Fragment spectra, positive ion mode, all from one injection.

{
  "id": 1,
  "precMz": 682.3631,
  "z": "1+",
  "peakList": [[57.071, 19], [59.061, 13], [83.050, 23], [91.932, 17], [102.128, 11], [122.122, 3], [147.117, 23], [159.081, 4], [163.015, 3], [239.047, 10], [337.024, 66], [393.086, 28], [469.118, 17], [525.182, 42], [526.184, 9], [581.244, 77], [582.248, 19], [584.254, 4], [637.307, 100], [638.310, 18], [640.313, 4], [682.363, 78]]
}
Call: Precursor loses C2H7N to 637.307. By mass alone: 102.128 C6H16N+, 59.061 C2H7N2+, 57.071 C4H9+. tR 4.1 min.

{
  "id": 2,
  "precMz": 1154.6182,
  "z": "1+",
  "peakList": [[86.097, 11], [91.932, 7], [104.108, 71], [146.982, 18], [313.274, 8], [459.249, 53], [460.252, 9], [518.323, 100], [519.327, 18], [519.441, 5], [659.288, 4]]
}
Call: By mass alone: 104.108 C5H14NO+, 86.097 C5H12N+. Possible markers: 104.108 (choline). tR 4.1 min.

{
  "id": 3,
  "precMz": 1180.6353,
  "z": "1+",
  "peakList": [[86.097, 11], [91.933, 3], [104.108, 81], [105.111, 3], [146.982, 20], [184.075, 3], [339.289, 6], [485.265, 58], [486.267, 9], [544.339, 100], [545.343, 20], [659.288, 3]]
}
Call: By mass alone: 104.108 C5H14NO+, 86.097 C5H12N+. Possible markers: 104.108 (choline). tR 4.1 min.

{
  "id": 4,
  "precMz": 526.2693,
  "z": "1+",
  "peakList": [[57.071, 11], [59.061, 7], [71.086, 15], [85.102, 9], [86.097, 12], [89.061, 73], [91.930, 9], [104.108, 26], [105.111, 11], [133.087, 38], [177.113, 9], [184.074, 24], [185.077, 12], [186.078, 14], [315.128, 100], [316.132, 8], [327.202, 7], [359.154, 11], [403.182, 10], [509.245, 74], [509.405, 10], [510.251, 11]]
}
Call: Precursor loses NH3 to 509.245. By mass alone: 104.108 C5H14NO+, 89.061 C4H9O2+, 86.097 C5H12N+, 85.102 C6H13+, 71.086 C5H11+, 59.061 C2H7N2+, 57.071 C4H9+. Possible markers: 104.108 (choline), 89.061 (polyethylene glycol unit). tR 4.1 min.

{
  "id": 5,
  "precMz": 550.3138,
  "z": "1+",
  "peakList": [[57.071, 3], [59.050, 4], [59.061, 5], [71.086, 7, "C5H11+"], [85.102, 3], [86.097, 3], [89.061, 4], [103.040, 100, "C4H7O3+"], [104.108, 4], [119.086, 11, "C9H11+"], [133.066, 5, "C9H9O+"], [147.066, 3], [155.026, 4, "C8H8ClO+"], [169.042, 4, "C9H10ClO+"], [184.074, 15], [237.164, 7], [281.168, 28, "C17H26ClO+"], [282.170, 4], [325.194, 5, "C19H30ClO2+"], [369.219, 4, "C21H34ClO3+"], [533.292, 3], [550.313, 18, "C27H49ClNO8+ (precursor)"]]
}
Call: Tentative composition C27H49ClNO8+. tR 4.1 min.
Candidates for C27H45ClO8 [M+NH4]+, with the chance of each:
CCCCCCCCCc1ccc(OCCOCCOCCOCCOCCOCC(=O)O)c(Cl)c1 (in silico) 18%
none of these 82%

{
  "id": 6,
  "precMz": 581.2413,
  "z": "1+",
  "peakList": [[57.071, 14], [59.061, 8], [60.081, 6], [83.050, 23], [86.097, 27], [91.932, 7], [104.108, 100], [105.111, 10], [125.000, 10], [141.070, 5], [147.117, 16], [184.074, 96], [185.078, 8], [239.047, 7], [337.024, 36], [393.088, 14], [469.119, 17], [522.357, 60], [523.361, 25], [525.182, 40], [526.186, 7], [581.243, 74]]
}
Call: Precursor loses C4H8 to 525.182. By mass alone: 147.117 C11H15+, 104.108 C5H14NO+, 86.097 C5H12N+, 60.081 C3H10N+, 59.061 C2H7N2+, 57.071 C4H9+. Possible markers: 104.108 (choline). tR 4.1 min.

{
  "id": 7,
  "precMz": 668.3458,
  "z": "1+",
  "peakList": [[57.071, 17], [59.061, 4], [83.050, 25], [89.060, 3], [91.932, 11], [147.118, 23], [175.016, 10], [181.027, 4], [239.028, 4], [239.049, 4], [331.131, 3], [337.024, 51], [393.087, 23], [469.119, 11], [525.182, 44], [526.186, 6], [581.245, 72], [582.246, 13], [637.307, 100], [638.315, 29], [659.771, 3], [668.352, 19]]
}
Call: Precursor loses CH5N to 637.307. By mass alone: 147.118 C11H15+, 57.071 C4H9+. tR 4.1 min.

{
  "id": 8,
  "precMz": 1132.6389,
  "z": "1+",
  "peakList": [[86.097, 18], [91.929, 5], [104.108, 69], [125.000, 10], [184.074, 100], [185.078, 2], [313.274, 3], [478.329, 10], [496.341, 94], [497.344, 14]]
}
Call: By mass alone: 104.108 C5H14NO+, 86.097 C5H12N+. Possible markers: 104.108 (choline). tR 4.1 min.

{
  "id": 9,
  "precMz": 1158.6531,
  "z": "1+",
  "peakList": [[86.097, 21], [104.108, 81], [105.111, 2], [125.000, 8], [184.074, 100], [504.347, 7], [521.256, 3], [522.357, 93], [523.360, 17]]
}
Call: By mass alone: 104.108 C5H14NO+, 86.097 C5H12N+. Possible markers: 104.108 (choline). tR 4.1 min.

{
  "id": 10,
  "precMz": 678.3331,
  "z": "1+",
  "peakList": [[57.071, 18, "C4H9+"], [83.050, 30, "C5H7O+"], [91.055, 4, "C7H7+"], [141.070, 5, "C11H9+"], [147.117, 28, "C11H15+"], [151.016, 4], [159.081, 4], [163.016, 4, "C5H8O4P+"], [169.076, 3], [175.016, 4, "C6H8O4P+"], [227.047, 5, "C10H12O4P+"], [239.047, 11], [337.024, 64], [338.028, 5], [393.087, 30, "C15H23O8P2+"], [469.119, 13, "C21H27O8P2+"], [525.182, 49, "C25H35O8P2+"], [526.185, 10], [581.244, 77, "C29H43O8P2+ (loss of C6H11N)"], [582.248, 16], [637.307, 100, "C33H51O8P2+ (loss of C2H3N)"], [638.310, 24]]
}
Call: Tentative composition C35H54NO8P2+. This ion alone may not settle the call. tR 4.1 min.

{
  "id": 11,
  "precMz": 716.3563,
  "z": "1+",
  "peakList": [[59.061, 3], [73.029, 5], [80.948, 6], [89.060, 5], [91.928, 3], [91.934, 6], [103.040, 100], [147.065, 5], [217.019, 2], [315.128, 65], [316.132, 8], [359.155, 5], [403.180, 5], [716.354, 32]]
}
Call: By mass alone: 103.040 C4H7O3+, 89.060 C4H9O2+. tR 4.1 min.

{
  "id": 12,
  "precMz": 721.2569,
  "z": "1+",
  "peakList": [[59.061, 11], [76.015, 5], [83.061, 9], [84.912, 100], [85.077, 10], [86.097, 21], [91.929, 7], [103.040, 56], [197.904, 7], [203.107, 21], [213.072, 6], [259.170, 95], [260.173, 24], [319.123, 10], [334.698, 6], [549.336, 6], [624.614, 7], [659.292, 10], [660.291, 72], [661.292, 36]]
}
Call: By mass alone: 103.040 C4H7O3+, 86.097 C5H12N+, 85.077 C4H9N2+, 83.061 C4H7N2+, 59.061 C2H7N2+. Possible markers: 86.097 (leucine or isoleucine immonium). tR 4.1 min.

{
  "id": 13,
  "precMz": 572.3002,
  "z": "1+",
  "peakList": [[57.071, 6, "C4H9+"], [59.061, 22], [86.097, 15, "C5H12N+"], [89.061, 100, "C4H9O2+"], [91.930, 24], [104.108, 29, "C5H14NO+"], [125.000, 14, "C2H6O4P+"], [133.086, 47, "C6H13O3+"], [177.113, 17, "C8H17O4+"], [184.074, 86], [205.000, 6], [315.128, 7], [316.132, 21, "C14H23NO5P+"], [317.126, 96], [318.129, 14], [361.152, 16], [371.228, 8], [372.231, 22, "C19H35NO4P+"], [405.179, 15], [554.275, 14], [555.270, 68], [556.270, 14]]
}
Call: Tentative composition C28H47NO9P+. The call may need more than this one scan. tR 4.2 min.

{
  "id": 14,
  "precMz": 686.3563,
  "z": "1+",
  "peakList": [[73.048, 41], [83.050, 61, "C5H7O+"], [91.058, 61], [117.055, 15, "C5H9O3+"], [167.056, 13, "C5H11O6+"], [174.032, 87, "C6H9NO3P+"], [189.032, 78, "C7H10O4P+"], [225.043, 17, "C10H9O6+"], [226.063, 28, "C10H13NO3P+"], [230.095, 54, "C10H17NO3P+"], [239.096, 19], [241.063, 31, "C11H14O4P+"], [245.095, 38, "C11H18O4P+"], [359.028, 19], [360.030, 15], [361.028, 22], [386.210, 81, "C19H33NO5P+"], [401.210, 60, "C20H34O6P+"], [430.091, 16], [431.087, 24], [669.332, 23, "C34H55O9P2+ (loss of NH3)"], [686.360, 100, "C34H58NO9P2+ (precursor)"]]
}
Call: Tentative composition C34H58NO9P2+. A better scan would help confirm this. tR 4.2 min.

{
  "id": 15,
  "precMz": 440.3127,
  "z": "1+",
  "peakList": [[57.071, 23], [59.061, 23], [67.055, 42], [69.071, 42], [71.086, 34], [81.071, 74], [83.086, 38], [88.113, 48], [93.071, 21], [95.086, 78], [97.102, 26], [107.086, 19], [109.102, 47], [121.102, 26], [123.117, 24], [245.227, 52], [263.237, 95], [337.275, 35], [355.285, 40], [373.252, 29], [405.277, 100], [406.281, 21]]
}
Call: Precursor loses H2O + NH3 to 405.277. By mass alone: 123.117 C9H15+, 121.102 C9H13+, 109.102 C8H13+, 107.086 C8H11+, 97.102 C7H13+, 95.086 C7H11+, 93.071 C7H9+, 88.113 C5H14N+, 83.086 C6H11+, 81.071 C6H9+, 71.086 C5H11+, 69.071 C5H9+, 67.055 C5H7+, 59.061 C2H7N2+, 57.071 C4H9+. Ranked ion formulas (unconfirmed): C23H42N3O5+ 0.25; C21H47NO6P+ 0.18. tR 4.2 min.

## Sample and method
Source: Homo sapiens
Acquired on: Q-Exactive
Preparation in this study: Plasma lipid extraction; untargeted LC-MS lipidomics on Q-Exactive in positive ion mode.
This injection: method: positive mode LC-MS, Q-Exactive; clinical group: normal control; material: plasma
Study: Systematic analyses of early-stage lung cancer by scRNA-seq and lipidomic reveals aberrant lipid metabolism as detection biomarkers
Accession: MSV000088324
